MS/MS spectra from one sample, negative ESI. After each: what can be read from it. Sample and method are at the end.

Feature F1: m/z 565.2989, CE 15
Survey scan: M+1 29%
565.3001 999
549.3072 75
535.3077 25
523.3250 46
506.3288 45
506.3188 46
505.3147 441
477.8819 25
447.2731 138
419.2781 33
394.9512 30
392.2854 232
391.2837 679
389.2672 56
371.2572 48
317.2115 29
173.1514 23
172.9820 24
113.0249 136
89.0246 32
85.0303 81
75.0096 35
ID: Ion C30H45O10-, likely [M-H]- of C30H46O10; structure open. A better scan would help confirm this. It comes off at 414 s.
Annotated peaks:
75.0096 = C2H3O3-
85.0303 = C4H5O2-
89.0246 = C3H5O3-
113.0249 = C5H5O3-
317.2115 = C20H29O3-
371.2572 = C24H35O3-
389.2672 = C24H37O4-
391.2837 = C24H39O4-
419.2781 = C25H39O5-
447.2731 = C26H39O6-
565.3001 = precursor

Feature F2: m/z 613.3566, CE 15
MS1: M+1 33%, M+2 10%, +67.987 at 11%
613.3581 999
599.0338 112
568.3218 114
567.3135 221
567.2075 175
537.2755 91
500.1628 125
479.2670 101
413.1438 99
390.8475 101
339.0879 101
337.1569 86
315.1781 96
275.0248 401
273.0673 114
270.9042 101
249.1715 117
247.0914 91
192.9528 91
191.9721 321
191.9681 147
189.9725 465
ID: Precursor loses C2H6O to 567.3135. Formula: undetermined. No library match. It comes off at 419 s.

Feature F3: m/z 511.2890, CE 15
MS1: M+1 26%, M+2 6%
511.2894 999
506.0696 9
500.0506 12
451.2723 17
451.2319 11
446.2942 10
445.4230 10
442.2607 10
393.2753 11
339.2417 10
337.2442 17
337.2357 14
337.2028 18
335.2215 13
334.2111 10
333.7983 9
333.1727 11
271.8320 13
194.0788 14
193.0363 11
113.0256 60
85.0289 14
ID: By mass alone: 113.0256 C5H5O3-. Possible markers: 113.0256 (hexuronic acid or hexose fragment). Formula: undetermined. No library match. It comes off at 422 s.

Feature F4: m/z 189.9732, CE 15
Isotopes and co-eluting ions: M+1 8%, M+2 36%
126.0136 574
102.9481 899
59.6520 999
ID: Composition C6H5ClNO2S-; not identified further. A better scan would help confirm this. Some main peaks are unassigned, so the spectrum may be mixed. It comes off at 423 s.

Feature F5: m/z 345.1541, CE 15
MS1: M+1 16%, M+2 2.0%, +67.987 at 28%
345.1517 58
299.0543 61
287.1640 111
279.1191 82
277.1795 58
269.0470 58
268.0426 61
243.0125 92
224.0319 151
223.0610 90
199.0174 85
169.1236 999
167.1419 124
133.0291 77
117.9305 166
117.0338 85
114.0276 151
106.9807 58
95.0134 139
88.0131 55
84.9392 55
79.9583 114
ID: Best ion formula, uncertain: C16H25O8-. A better scan would help confirm this. It comes off at 423 s.
Annotated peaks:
95.0134 = C5H3O2-
117.0338 = C8H5O-
133.0291 = C8H5O2-
169.1236 = C10H17O2-

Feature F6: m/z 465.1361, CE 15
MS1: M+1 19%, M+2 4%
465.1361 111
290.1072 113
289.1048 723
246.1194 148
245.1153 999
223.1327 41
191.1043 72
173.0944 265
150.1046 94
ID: Best ion formula, uncertain: C20H26NaO11-. This ion alone may not settle the call. It comes off at 425 s.
Annotated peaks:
173.0944 = C10H14NaO-
191.1043 = C10H16NaO2-
245.1153 = C13H18NaO3-
289.1048 = C14H18NaO5-
465.1361 = precursor

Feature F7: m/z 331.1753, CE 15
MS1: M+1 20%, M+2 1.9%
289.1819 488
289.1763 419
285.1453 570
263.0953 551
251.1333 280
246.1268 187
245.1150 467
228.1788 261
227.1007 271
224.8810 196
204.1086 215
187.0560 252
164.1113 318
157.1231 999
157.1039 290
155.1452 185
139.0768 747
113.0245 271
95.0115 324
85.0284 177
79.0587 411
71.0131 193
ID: Composition C16H27O7-; not identified further. A better scan would help confirm this. Some main peaks are unassigned, so the spectrum may be mixed. It comes off at 427 s.

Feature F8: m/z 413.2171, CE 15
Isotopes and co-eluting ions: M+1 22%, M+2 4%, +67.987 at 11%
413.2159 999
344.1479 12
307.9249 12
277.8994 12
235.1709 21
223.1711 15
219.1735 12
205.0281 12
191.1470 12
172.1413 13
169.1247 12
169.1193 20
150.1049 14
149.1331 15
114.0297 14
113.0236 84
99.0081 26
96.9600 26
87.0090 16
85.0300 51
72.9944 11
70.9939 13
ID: Best ion formula, uncertain: C21H33O8-. It comes off at 430 s.
Annotated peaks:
72.9944 = C2HO3-
85.0300 = C4H5O2-
87.0090 = C3H3O3-
99.0081 = C4H3O3-
113.0236 = C5H5O3-
149.1331 = C11H17-
169.1247 = C10H17O2-
223.1711 = C14H23O2-
235.1709 = C15H23O2-
413.2159 = precursor

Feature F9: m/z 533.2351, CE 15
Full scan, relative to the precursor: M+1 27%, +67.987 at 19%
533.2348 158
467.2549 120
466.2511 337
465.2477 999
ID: Tentatively Androsterone glucuronide, CC12CCC3C(CCC4CC(OC5OC(C(=O)O)C(O)C(O)C5O)CCC43C)C1CCC2=O or a related isomer (C25H38O8, [M-H+HCOONa]-). This ion alone may not settle the call. It comes off at 430 s.

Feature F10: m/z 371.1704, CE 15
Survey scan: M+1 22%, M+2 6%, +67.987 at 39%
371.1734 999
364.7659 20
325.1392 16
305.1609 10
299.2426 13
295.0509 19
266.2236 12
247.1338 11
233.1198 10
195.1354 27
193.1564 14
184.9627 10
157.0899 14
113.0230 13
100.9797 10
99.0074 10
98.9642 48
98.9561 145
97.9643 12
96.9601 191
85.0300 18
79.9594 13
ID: Composition C19H29O5S-; not identified further. What was isolated is the M+2 isotope of that ion. It comes off at 433 s.

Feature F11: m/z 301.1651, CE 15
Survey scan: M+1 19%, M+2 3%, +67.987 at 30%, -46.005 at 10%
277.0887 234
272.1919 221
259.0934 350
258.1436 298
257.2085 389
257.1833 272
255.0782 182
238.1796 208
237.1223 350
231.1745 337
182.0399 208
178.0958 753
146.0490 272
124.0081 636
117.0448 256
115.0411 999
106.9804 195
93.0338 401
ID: Composition C15H25O6-; not identified further. A better scan would help confirm this. Some main peaks are unassigned, so the spectrum may be mixed. It comes off at 435 s.

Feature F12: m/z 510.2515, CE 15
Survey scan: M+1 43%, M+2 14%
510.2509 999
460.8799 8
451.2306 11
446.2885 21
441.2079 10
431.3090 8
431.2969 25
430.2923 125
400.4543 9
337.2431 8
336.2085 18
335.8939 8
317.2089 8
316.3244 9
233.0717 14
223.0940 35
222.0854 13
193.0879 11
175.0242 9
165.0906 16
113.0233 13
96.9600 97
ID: Best ion formula, uncertain: C26H40NO7S-. A better scan would help confirm this. It comes off at 438 s.

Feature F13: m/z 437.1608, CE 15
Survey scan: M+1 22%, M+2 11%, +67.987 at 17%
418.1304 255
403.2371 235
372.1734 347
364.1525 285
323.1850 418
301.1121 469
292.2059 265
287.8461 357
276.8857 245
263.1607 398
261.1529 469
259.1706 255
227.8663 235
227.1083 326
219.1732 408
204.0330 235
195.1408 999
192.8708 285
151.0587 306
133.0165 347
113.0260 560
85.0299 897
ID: Best ion formula, uncertain: C20H30NaO7S-. This ion alone may not settle the call. It comes off at 439 s.

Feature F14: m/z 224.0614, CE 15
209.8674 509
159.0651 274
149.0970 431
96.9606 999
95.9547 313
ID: Likely multiply charged ion. This ion alone may not settle the call. It comes off at 439 s.

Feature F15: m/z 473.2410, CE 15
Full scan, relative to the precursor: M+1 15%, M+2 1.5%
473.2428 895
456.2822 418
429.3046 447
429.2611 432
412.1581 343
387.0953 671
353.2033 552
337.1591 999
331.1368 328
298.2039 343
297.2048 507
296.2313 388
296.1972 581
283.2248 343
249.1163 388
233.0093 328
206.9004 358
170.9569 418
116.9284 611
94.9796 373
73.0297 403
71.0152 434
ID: Composition C24H39O7S-; not identified further. What was isolated is the M+2 isotope of that ion. It comes off at 440 s.

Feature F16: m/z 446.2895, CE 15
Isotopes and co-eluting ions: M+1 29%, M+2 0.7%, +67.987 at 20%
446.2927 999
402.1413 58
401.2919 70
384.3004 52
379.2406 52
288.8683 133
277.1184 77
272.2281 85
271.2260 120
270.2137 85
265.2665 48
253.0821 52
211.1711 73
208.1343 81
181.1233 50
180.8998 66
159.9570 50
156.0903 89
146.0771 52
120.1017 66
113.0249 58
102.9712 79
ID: Composition C26H40NO5-; not identified further. A better scan would help confirm this. It comes off at 442 s.

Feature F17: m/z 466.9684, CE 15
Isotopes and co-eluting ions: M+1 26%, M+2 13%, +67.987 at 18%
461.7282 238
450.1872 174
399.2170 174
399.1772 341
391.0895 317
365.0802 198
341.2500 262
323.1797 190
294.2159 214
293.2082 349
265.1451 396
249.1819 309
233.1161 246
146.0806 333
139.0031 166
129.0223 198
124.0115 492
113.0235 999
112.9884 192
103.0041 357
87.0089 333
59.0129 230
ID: By mass alone: 103.0041 C3H3O4-, 87.0089 C3H3O3-, 59.0129 C2H3O2-. Formula: undetermined. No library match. It comes off at 442 s.

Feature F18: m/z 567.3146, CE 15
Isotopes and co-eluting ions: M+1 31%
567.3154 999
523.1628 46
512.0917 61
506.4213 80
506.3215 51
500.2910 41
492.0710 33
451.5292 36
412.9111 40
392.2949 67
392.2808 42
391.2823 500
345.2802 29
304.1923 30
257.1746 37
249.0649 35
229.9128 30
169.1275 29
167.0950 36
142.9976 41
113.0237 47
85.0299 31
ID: Ion C30H47O10-, likely [M-H]- of C30H48O10; structure open. A better scan would help confirm this. It comes off at 446 s.
Possible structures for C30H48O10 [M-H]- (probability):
chenodeoxycholoyl-24-O-(beta-glucuronate), CC(CCC(=O)OC1OC(C(=O)O)C(O)C(O)C1O)C1CCC2C3C(O)CC4CC(O)CCC4(C)C3CCC12C 11%
hyodeoxycholate 6-O-(beta-glucuronate), CC(CCC(=O)O)C1CCC2C3CC(OC4OC(C(=O)O)C(O)C(O)C4O)C4CC(O)CCC4(C)C3CCC12C 9%
deoxycholoyl-24-O-(beta-glucuronate), CC(CCC(=O)OC1OC(C(=O)O)C(O)C(O)C1O)C1CCC2C3CCC4CC(O)CCC4(C)C3CC(O)C12C 7%
CC(CCC(=O)O)C1CCC2C3C(O)CC4CC(OC5OC(C(=O)O)C(O)C(O)C5O)CCC4(C)C3CCC12C 4%
hyodeoxycholoyl-24-O-(beta-glucuronate), CC(CCC(=O)OC1OC(C(=O)O)C(O)C(O)C1O)C1CCC2C3CC(O)C4CC(O)CCC4(C)C3CCC12C 4%
something else 65%
Annotated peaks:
85.0299 = C4H5O2-
113.0237 = C5H5O3-
142.9976 = C5H3O5-
257.1746 = C14H25O4-
345.2802 = C23H37O2-
391.2823 = C24H39O4-
567.3154 = precursor

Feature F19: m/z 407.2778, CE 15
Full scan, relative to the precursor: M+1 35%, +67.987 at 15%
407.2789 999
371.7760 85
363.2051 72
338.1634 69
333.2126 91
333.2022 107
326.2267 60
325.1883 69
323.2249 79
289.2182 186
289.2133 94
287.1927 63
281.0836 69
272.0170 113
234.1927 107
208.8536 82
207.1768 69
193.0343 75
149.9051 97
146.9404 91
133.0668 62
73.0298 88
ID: Composition C24H39O5-; not identified further. A better scan would help confirm this. It comes off at 451 s.

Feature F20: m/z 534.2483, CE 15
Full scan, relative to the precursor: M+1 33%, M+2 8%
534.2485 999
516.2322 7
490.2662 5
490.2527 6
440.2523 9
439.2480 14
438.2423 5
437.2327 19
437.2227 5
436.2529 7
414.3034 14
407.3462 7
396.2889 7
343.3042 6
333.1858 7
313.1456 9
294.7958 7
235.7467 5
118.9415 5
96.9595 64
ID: Tentatively Sulfoglycolithocholic acid, CC(CCC(=O)NCC(=O)O)C1CCC2C3CCC4CC(OS(=O)(=O)O)CCC4(C)C3CCC12C (C26H43NO7S, [M+Na-2H]-). This ion alone may not settle the call. It comes off at 453 s.
Annotated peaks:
96.9595 = HO4S-
396.2889 = C24H39NNaO2-
534.2485 = precursor

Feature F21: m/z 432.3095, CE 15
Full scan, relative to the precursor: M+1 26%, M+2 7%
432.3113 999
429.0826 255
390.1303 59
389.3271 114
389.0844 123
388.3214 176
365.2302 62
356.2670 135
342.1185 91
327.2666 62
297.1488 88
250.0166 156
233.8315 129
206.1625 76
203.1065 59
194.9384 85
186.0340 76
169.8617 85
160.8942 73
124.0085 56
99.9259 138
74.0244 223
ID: Best ion formula, uncertain: C26H42NO4-. Possibly formed in the source. It comes off at 455 s.

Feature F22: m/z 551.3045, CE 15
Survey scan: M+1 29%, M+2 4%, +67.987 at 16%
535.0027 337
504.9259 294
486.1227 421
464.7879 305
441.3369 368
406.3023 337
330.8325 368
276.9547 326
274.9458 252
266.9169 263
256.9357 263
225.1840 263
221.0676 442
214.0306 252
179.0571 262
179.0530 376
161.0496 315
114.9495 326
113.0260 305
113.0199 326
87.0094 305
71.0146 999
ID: By mass alone: 87.0094 C3H3O3-, 71.0146 C3H3O2-. Formula: undetermined. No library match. It comes off at 458 s.

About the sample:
Instrument: Waters SYNAPT G2-S
